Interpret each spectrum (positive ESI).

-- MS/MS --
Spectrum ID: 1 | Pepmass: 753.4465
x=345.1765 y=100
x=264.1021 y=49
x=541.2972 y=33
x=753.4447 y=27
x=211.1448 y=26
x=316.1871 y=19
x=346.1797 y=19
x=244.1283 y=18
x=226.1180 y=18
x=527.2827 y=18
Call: C35H61N8O10+; most likely C35H60N8O10 as [M+H]+. No structure assigned. A better scan would help confirm this. tR 4.6 min.
Peak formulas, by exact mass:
753.4447: C35H61N8O10+ (precursor)
211.1448: C16H19+

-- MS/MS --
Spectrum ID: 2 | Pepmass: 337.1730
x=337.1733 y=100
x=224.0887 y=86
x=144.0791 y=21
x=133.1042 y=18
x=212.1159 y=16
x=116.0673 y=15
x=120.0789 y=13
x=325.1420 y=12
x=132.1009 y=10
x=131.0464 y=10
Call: C15H26N2NaO5+; most likely C15H26N2O5 as [M+Na]+. No structure assigned. Another ion of the same compound would help confirm this. tR 6.6 min.
Peak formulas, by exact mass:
337.1733: C15H26N2NaO5+ (precursor)
144.0791: C10H10N+
132.1009: C6H14NO2+

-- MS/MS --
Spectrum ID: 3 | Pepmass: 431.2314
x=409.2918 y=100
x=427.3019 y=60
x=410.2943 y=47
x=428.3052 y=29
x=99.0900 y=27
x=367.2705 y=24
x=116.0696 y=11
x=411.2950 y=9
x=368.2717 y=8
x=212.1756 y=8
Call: Low-mass fragments fit 116.0696 C5H10NO2+, 99.0900 C5H11N2+. tR 5.2 min.

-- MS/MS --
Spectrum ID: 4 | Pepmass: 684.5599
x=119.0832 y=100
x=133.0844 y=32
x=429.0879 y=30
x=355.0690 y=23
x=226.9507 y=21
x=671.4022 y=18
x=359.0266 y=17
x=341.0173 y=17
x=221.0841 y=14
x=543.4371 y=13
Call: C36H78NO10+; most likely C36H74O10 as [M+NH4]+. No structure assigned. tR 14.7 min.

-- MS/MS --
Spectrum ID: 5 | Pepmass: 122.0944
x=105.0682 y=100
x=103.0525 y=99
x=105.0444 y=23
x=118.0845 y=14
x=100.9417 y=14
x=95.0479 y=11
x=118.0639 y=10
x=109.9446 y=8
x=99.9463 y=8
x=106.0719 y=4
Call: The ion is C8H12N+. A better scan would help confirm this. Much of the strong signal is not assigned to this ion. tR 7.4 min.

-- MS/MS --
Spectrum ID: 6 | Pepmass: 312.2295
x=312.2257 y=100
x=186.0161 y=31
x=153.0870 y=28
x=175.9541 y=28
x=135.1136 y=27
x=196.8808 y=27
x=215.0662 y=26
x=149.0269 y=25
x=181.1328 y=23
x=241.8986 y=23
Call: The ion is C19H31NNaO+. Another ion of the same compound would help confirm this. Much of the strong signal is not assigned to this ion. tR 11.0 min.

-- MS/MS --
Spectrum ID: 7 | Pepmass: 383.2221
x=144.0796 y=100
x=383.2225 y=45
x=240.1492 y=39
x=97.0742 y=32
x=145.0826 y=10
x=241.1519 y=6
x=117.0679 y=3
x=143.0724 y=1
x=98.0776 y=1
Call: Ion formula probably C25H27N4+. tR 7.2 min.
Peak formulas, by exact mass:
383.2225: C25H27N4+ (precursor)
240.1492: C15H18N3+
144.0796: C10H10N+
97.0742: C5H9N2+
Possible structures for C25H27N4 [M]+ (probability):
Cc1c(C)[n+](CCc2c[nH]c3ccccc23)cn1CCc1c[nH]c2ccccc12 (30%)
none of these (70%)

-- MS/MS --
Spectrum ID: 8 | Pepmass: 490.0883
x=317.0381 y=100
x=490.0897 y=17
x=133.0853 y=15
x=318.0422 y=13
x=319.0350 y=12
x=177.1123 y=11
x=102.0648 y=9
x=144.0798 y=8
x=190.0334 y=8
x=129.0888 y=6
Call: Formula candidates: C21H20N3O9S+, score 0.11. Low-mass fragments fit 144.0798 C10H10N+. tR 8.0 min.

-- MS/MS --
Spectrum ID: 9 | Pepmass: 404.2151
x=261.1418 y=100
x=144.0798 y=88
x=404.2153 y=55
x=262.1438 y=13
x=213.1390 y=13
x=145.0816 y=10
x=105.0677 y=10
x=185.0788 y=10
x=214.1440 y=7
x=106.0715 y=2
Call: Formula candidates: C21H30N3O5+, score 0.16. Low-mass fragments fit 144.0798 C10H10N+. tR 7.9 min.

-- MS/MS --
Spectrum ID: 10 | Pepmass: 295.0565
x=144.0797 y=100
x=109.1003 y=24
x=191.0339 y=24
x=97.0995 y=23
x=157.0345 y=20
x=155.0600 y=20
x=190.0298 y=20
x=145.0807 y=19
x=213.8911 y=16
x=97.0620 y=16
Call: Low-mass fragments fit 97.0995 C7H13+. tR 9.4 min.

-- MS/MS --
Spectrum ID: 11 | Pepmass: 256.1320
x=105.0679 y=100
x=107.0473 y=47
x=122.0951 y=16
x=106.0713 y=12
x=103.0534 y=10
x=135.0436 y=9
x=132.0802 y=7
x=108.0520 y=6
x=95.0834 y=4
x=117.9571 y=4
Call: [M+H]+ of C16H17NO2; best candidate, uncertain: 2-(2-hydroxyphenyl)-N-(2-phenylethyl)acetamide, O=C(Cc1ccccc1O)NCCc1ccccc1. tR 7.1 min.
Peak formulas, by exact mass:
135.0436: C8H7O2+
132.0802: C9H10N+
122.0951: C8H12N+
107.0473: C7H7O+
105.0679: C8H9+
103.0534: C8H7+
95.0834: C7H11+
Possible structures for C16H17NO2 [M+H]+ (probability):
2-(2-hydroxyphenyl)-N-(2-phenylethyl)acetamide, O=C(Cc1ccccc1O)NCCc1ccccc1 (64%)
none of these (36%)

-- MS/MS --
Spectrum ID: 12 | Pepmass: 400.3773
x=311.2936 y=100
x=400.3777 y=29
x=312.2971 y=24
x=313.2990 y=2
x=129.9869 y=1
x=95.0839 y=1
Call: [M]+ of C24H50NO3; a weak lead is 2-hydroxyethyl-dimethyl-(2-octadecanoyloxyethyl)azanium, CCCCCCCCCCCCCCCCCC(=O)OCC[N+](C)(C)CCO or something close to it. tR 12.8 min.
Peak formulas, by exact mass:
400.3777: C24H50NO3+ (precursor)
311.2936: C20H39O2+
Possible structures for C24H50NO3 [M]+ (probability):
2-hydroxyethyl-dimethyl-(2-octadecanoyloxyethyl)azanium, CCCCCCCCCCCCCCCCCC(=O)OCC[N+](C)(C)CCO (59%)
none of these (41%)

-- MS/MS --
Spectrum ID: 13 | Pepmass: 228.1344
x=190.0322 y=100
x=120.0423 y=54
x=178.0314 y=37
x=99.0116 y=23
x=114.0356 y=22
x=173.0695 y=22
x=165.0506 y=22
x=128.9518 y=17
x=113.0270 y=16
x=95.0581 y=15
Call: The ion is C13H19NNaO+. Another ion of the same compound would help confirm this. Much of the strong signal is not assigned to this ion. tR 7.0 min.

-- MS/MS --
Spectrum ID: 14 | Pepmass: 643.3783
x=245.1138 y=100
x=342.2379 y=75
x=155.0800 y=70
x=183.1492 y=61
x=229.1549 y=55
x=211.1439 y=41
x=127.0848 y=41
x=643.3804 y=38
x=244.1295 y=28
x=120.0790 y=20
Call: Ion formula probably C33H51N6O7+. tR 6.2 min.
Peak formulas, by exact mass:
643.3804: C33H51N6O7+ (precursor)
183.1492: C10H19N2O+
155.0800: C7H11N2O2+
127.0848: C6H11N2O+
120.0790: C8H10N+
Possible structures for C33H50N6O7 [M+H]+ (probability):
CCC(C)C(NC(=O)C(NC(=O)C1CCCN1C(=O)C(Cc1ccccc1)NC(=O)C1CCCN1C(=O)CN)C(C)CC)C(=O)O (10%)
CCC(C)C(NC(=O)C1CCCN1C(=O)C(Cc1ccccc1)NC(=O)C1CCCN1C(=O)CN)C(=O)NC(CC(C)C)C(=O)O (10%)
none of these (80%)

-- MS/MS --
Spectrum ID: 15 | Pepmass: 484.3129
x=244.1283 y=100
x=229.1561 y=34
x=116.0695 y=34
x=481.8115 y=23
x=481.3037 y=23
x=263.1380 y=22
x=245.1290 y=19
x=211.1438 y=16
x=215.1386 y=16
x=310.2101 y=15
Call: Low-mass fragments fit 116.0695 C5H10NO2+. tR 5.9 min.

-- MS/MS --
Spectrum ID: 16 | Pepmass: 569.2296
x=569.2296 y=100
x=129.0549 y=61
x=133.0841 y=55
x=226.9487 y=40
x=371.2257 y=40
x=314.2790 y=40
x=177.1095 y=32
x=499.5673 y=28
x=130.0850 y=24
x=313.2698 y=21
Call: Unassigned. tR 12.6 min.

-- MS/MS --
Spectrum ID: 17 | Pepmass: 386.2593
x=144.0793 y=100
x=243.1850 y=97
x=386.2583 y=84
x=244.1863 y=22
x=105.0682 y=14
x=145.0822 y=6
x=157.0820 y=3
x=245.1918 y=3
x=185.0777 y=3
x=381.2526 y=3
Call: Ion formula probably C26H32N3+. tR 8.5 min.
Peak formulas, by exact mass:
386.2583: C26H32N3+ (precursor)
243.1850: C16H23N2+
144.0793: C10H10N+
105.0682: C8H9+

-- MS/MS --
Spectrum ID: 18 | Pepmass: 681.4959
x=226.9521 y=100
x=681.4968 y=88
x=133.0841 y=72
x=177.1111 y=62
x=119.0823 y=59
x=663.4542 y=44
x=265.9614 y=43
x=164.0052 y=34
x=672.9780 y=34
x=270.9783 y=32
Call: Unassigned. tR 14.3 min.

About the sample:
Species: Xenorhabdus
Instrument: impact
Preparation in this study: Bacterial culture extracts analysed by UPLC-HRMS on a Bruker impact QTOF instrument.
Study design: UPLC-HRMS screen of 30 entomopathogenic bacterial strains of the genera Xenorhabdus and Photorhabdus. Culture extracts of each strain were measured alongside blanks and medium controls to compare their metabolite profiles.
Dataset: Xenorhabdus Photorhabdus GoetheUni
Tags: Xenorhabdus, Photorhabus
Repository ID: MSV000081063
